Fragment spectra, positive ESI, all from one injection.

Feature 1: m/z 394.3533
195.123:100[C8H19O5+] 89.060:93 133.086:49 123.044:19 57.070:8[C4H9+] 196.126:7 151.097:7[C6H15O4+] 177.112:6 81.070:6[C6H9+] 107.071:6[C4H11O3+]
Result: Ion C21H48NO5+, likely [M+NH4]+ of C21H44O5; structure open. A better scan would help confirm this. Confidence 0.91. Elutes at 380 s.
Chance of each structure for C21H44O5 [M+NH4]+: 0.12 2-[2-[2-(2-tridecoxyethoxy)ethoxy]ethoxy]ethanol, CCCCCCCCCCCCCOCCOCCOCCOCCO; 0.06 2-[2-[2-(2-tridecan-7-yloxyethoxy)ethoxy]ethoxy]ethanol, CCCCCCC(CCCCCC)OCCOCCOCCOCCO; 0.04 CCCCCCCCCCCC(C)OCCOCCOCCOCCO (in silico); 0.78 not listed

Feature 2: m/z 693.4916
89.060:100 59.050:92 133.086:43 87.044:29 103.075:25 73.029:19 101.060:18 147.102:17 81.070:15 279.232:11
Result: Low-mass fragments fit 147.102 C7H15O3+, 133.086 C6H13O3+, 103.075 C5H11O2+, 101.060 C5H9O2+, 89.060 C4H9O2+, 87.044 C4H7O2+, 81.070 C6H9+, 73.029 C3H5O2+, 59.050 C3H7O+. Tentative formulas, best first: C38H70NaO9+, score 0.13. Elutes at 366 s.

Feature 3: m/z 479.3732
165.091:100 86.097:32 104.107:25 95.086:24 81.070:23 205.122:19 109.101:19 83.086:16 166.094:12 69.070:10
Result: Low-mass fragments fit 109.101 C8H13+, 104.107 C5H14NO+, 95.086 C7H11+, 86.097 C5H12N+, 83.086 C6H11+, 81.070 C6H9+, 69.070 C5H9+. Elutes at 337 s.

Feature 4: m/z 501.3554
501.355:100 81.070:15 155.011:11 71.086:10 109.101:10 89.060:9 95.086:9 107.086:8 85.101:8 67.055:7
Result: Low-mass fragments fit 109.101 C8H13+, 107.086 C8H11+, 95.086 C7H11+, 89.060 C4H9O2+, 85.101 C6H13+, 81.070 C6H9+, 71.086 C5H11+, 67.055 C5H7+. Tentative formulas, best first: C29H50NaO5+, score 0.10. Elutes at 328 s.

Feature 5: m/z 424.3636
75.044:100[C3H7O2+] 57.034:50[C3H5O+] 315.290:20[C19H39O3+] 97.101:15[C7H13+] 85.029:12[C4H5O2+] 83.086:12[C6H11+] 110.081:11 57.070:9[C4H9+] 69.070:8[C5H9+] 111.117:8[C8H15+]
Result: Ion C22H50NO6+, likely [M+NH4]+ of C22H46O6; structure open. Confidence 0.78. Elutes at 337 s.
Chance of each structure for C22H46O6 [M+NH4]+: 0.26 3-[16-(2,3-dihydroxypropoxy)hexadecoxy]propane-1,2-diol, OCC(O)COCCCCCCCCCCCCCCCCOCC(O)CO; 0.74 not listed

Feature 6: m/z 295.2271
277.216:100[C18H29O2+ (H2O lost)] 93.070:46[C7H9+] 151.112:45[C10H15O+] 81.070:41[C6H9+] 95.049:41[C6H7O+] 69.070:33[C5H9+] 107.086:33[C8H11+] 67.055:32[C5H7+] 79.054:31[C6H7+] 161.133:28[C12H17+]
Result: Ion C18H31O3+, likely [M+H]+ of C18H30O3; structure open. Class: Fatty Acyls. Confidence 0.99. Elutes at 331 s.

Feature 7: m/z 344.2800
277.216:100[C18H29O2+ (CH9NO2 lost)] 95.086:96[C7H11+] 81.070:82[C6H9+] 121.101:60 295.228:59[C18H31O3+ (CH7NO lost)] 67.055:53[C5H7+] 85.101:48[C6H13+] 294.215:47 109.101:46[C8H13+] 93.070:43[C7H9+]
Result: Ion C19H38NO4+, likely [M+NH4]+ of C19H34O4; structure open. Confidence 0.82. Elutes at 348 s.

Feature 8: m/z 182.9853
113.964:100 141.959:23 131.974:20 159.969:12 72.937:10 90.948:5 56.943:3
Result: Reads as inorganic or metal-containing ion. Confidence 0.80. Elutes at 332 s.

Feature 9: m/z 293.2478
81.070:100[C6H9+] 95.086:94[C7H11+] 67.055:61[C5H7+] 109.101:49[C8H13+] 123.117:25[C9H15+] 121.101:25 93.070:19[C7H9+] 107.086:18[C8H11+] 135.117:16[C10H15+] 133.101:16[C10H13+]
Result: A weak lead: FA 18:3 methyl ester, C19H32O2, [M+H]+. Confidence 0.83. Elutes at 356 s.

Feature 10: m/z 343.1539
163.076:100[C10H11O2+] 105.034:74[C7H5O+] 164.079:12 106.037:6 81.070:6[C6H9+] 95.086:5[C7H11+] 121.101:4 109.101:3 107.086:3
Result: [M+H]+ of C20H22O5; best candidate, uncertain: Di(propylene glycol) dibenzoate, CC(COCC(C)OC(=O)c1ccccc1)OC(=O)c1ccccc1. Class: Benzene and substituted derivatives. Confidence 0.59. Elutes at 379 s.
Chance of each structure for C20H22O5 [M+H]+: 0.59 Di(propylene glycol) dibenzoate, CC(COCC(C)OC(=O)c1ccccc1)OC(=O)c1ccccc1; 0.11 2-(2-benzoyloxypropoxy)propyl benzoate, CC(COC(=O)c1ccccc1)OCC(C)OC(=O)c1ccccc1; 0.10 3-(3-benzoyloxypropoxy)propyl benzoate, O=C(OCCCOCCCOC(=O)c1ccccc1)c1ccccc1; 0.09 2-(1-benzoyloxypropan-2-yloxy)propyl benzoate, CC(COC(=O)c1ccccc1)OC(C)COC(=O)c1ccccc1; 0.11 not listed

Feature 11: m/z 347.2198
347.220:100[precursor] 81.070:22[C6H9+] 95.086:21[C7H11+] 279.232:20[C18H31O2+ (CHNaO2 lost)] 57.070:19[C4H9+] 67.055:18[C5H7+] 109.101:17[C8H13+] 121.101:16 93.070:9[C7H9+] 135.117:8[C10H15+]
Result: Best ion formula, uncertain: C19H32NaO4+. Confidence 0.54. Elutes at 351 s.

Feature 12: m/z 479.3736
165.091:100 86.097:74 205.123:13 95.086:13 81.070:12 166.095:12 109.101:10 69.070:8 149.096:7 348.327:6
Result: Low-mass fragments fit 165.091 C10H13O2+, 149.096 C10H13O+, 109.101 C8H13+, 95.086 C7H11+, 86.097 C5H12N+, 81.070 C6H9+, 69.070 C5H9+. Elutes at 354 s.

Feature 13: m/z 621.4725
311.219:100[C16H32NaO4+] 333.240:44[C19H34NaO3+] 59.050:33[C3H7O+] 89.060:21 81.070:15[C6H9+] 135.117:12[C10H15+] 95.086:12[C7H11+] 133.086:11 312.223:11 121.101:10
Result: Best ion formula, uncertain: C35H66NaO7+. Another ion of the same compound would help confirm this. Confidence 0.54. Elutes at 375 s.

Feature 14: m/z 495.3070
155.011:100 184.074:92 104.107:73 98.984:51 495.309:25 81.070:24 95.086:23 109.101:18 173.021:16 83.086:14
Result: Low-mass fragments fit 109.101 C8H13+, 104.107 C5H14NO+, 95.086 C7H11+, 83.086 C6H11+, 81.070 C6H9+. Elutes at 355 s.

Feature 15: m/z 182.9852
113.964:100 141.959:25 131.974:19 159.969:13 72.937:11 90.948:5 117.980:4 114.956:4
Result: Reads as inorganic or metal-containing ion. Confidence 0.80. Elutes at 351 s.

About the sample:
Species: Mus musculus
Acquired on: Q Exactive
Method: C18 positive mode DDA Q Exactive
Material: feces
Title: Maternal Infant Mouse Antibiotics
Accession: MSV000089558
